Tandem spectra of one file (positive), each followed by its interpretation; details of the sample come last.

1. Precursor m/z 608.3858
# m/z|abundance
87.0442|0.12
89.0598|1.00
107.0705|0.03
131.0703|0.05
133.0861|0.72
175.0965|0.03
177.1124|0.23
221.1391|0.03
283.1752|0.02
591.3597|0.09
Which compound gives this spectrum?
Small ions: 131.0703 C6H11O3+, 89.0598 C4H9O2+, 87.0442 C4H7O2+. Formula: undetermined. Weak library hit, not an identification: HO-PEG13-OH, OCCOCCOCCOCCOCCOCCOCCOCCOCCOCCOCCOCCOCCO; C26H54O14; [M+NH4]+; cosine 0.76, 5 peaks. RT = 4.5 min

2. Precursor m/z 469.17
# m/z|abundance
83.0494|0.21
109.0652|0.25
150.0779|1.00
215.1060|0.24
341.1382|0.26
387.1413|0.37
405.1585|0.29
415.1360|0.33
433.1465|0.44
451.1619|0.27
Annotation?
Small ions: 150.0779 C6H8N5+, 109.0652 C7H9O+, 83.0494 C5H7O+. Formula: undetermined. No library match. RT = 4.6 min

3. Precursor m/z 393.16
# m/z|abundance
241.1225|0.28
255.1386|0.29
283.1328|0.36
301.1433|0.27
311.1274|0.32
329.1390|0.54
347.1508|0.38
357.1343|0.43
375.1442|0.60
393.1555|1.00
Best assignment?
Reads as calcium adduct ion (CaC16H32NO5Cl+). RT = 4.6 min

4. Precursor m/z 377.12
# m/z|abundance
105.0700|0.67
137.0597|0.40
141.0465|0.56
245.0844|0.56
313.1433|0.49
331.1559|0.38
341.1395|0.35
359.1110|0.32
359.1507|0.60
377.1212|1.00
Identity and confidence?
Small ions: 105.0700 C8H9+. Formula: undetermined. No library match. RT = 4.7 min

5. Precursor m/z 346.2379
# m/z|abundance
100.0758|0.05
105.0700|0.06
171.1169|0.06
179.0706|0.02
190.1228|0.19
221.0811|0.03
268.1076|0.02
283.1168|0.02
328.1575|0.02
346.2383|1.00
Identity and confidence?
Small ions: 171.1169 C13H15+, 105.0700 C8H9+, 100.0758 C5H10NO+. Formula: undetermined. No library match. RT = 4.8 min

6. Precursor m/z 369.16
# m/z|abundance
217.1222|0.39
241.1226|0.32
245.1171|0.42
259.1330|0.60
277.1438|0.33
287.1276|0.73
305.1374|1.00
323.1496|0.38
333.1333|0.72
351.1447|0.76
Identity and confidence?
Reads as calcium adduct ion (CaC12H31N3O5S+). RT = 5.1 min

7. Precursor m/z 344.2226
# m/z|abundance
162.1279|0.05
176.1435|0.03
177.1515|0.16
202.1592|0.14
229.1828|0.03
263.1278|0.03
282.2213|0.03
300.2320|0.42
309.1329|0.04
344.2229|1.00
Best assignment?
Small ions: 162.1279 C11H16N+. Formula: undetermined. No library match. RT = 5.1 min

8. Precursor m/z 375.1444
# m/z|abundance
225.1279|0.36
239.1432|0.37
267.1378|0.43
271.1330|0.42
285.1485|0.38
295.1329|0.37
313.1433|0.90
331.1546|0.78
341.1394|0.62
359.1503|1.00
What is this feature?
Formula: undetermined. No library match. RT = 5.1 min

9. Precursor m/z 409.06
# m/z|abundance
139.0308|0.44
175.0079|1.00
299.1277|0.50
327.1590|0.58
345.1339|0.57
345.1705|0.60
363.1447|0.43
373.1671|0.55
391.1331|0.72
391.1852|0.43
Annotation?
Formula: undetermined. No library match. RT = 5.2 min

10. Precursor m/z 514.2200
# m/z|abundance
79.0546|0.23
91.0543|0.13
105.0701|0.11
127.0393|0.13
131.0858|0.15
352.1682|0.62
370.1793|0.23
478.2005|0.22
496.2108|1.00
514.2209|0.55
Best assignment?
Small ions: 131.0858 C10H11+, 127.0393 C6H7O3+, 105.0701 C8H9+, 91.0543 C7H7+, 79.0546 C6H7+. Formula: undetermined. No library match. RT = 5.3 min

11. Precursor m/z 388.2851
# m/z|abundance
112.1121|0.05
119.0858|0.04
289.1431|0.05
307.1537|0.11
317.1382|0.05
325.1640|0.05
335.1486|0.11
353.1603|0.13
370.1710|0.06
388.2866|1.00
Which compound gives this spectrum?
Small ions: 119.0858 C9H11+, 112.1121 C7H14N+. Formula: undetermined. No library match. RT = 5.4 min

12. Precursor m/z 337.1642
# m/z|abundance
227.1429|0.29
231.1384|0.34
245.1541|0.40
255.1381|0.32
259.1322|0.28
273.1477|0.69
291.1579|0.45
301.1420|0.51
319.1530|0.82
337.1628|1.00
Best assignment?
Formula: undetermined. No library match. RT = 6.2 min

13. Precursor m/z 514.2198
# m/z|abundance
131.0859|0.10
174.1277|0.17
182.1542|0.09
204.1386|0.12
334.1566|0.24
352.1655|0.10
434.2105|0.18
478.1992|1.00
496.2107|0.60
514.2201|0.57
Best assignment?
Small ions: 174.1277 C12H16N+, 131.0859 C10H11+. Formula: undetermined. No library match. RT = 6.2 min

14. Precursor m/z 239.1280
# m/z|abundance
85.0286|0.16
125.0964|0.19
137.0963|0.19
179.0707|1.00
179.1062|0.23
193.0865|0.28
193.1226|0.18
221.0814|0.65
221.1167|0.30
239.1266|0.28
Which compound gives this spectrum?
Small ions: 137.0963 C9H13O+, 125.0964 C8H13O+, 85.0286 C4H5O2+. Formula: undetermined. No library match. RT = 6.3 min

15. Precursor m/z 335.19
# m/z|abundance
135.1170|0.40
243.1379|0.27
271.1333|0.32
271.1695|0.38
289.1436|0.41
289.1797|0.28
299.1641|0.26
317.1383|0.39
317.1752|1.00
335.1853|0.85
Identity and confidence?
Reads as calcium adduct ion (CaC18H31O3+). RT = 6.5 min

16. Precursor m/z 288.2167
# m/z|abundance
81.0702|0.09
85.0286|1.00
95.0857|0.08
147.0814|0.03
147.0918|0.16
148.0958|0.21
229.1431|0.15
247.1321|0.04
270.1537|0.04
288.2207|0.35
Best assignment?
Small ions: 147.0918 C9H11N2+, 95.0857 C7H11+, 85.0286 C4H5O2+, 81.0702 C6H9+. Formula: undetermined. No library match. RT = 6.5 min

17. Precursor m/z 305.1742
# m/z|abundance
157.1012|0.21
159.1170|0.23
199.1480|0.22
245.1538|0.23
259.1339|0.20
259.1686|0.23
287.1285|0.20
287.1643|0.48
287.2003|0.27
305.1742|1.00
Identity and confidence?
Small ions: 159.1170 C12H15+. Formula: undetermined. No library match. RT = 6.7 min

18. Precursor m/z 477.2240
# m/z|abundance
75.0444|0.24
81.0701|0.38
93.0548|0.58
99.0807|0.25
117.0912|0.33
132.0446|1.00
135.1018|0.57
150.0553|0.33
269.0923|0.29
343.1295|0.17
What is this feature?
Small ions: 135.1018 C6H15O3+, 117.0912 C6H13O2+, 99.0807 C6H11O+, 93.0548 C3H9O3+, 81.0701 C6H9+. Formula: undetermined. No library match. RT = 6.7 min

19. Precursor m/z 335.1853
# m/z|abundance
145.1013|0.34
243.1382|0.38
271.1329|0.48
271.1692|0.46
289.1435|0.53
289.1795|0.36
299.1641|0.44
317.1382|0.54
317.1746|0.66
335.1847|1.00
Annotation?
Formula: undetermined. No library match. RT = 6.7 min

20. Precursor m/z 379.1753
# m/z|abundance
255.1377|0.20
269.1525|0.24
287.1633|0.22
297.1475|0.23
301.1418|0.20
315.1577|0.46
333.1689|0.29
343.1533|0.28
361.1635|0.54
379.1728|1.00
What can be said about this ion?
Formula: undetermined. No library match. RT = 6.8 min

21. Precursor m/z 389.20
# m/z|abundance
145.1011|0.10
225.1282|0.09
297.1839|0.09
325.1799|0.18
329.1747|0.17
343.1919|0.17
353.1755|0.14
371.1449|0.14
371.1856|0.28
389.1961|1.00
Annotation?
Likely metal adduct ion. RT = 6.8 min

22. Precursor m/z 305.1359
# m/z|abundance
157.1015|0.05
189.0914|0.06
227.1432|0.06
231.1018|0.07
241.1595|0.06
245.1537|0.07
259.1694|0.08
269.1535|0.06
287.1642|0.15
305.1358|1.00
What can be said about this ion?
Formula: undetermined. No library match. RT = 6.8 min

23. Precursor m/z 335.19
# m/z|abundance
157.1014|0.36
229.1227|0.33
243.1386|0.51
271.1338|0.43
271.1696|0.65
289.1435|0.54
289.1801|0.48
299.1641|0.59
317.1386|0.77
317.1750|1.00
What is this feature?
Reads as calcium adduct ion (CaC18H31O3+). RT = 6.9 min

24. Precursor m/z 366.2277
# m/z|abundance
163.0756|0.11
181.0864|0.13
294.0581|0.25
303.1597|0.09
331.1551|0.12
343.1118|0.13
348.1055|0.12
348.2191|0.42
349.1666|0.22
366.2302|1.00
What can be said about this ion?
Formula: undetermined. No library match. RT = 6.9 min

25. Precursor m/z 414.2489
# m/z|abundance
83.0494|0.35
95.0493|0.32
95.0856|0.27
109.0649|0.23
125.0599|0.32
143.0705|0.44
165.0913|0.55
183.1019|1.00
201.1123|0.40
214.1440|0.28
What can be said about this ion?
Small ions: 165.0913 C10H13O2+, 143.0705 C7H11O3+, 125.0599 C7H9O2+, 95.0493 C6H7O+, 83.0494 C5H7O+. Formula: undetermined. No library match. RT = 6.9 min

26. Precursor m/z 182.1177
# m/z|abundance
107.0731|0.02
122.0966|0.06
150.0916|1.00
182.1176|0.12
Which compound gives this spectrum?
Small ions: 150.0916 C9H12NO+, 122.0966 C8H12N+. Formula: undetermined. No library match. RT = 6.9 min

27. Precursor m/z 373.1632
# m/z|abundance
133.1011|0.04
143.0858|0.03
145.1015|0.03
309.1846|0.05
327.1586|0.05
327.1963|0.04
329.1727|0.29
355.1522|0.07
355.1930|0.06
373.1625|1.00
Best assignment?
Small ions: 143.0858 C11H11+. Formula: undetermined. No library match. RT = 7.0 min

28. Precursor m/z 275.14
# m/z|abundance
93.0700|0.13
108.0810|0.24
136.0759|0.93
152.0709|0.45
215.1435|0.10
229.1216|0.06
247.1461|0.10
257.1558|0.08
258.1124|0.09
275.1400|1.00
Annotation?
Small ions: 152.0709 C8H10NO2+, 136.0759 C8H10NO+, 108.0810 C7H10N+, 93.0700 C7H9+. Formula: undetermined. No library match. RT = 7.1 min

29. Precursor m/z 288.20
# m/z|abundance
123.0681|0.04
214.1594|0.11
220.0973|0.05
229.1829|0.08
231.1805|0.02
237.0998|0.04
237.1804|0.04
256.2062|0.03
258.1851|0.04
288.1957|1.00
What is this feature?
Formula: undetermined. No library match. RT = 7.1 min

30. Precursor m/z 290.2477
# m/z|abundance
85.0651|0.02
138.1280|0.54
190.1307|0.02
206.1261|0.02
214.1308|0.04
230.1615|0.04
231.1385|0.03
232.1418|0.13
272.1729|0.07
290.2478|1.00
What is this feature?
Small ions: 138.1280 C9H16N+. Formula: undetermined. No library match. RT = 7.2 min

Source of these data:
Source given for the study: environmental samples
Mass spectrometer: Q Exactive
Study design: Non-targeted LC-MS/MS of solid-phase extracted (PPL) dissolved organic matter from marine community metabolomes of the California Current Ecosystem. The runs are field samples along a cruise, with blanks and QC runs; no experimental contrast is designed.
Run details: extract: PPL solid-phase extraction, methanol elution; material: seawater dissolved organic matter; method: C18 reverse phase, positive ESI, Q Exactive; latitude and longitude as deposited: 34.85 N, 121.46 W
Project: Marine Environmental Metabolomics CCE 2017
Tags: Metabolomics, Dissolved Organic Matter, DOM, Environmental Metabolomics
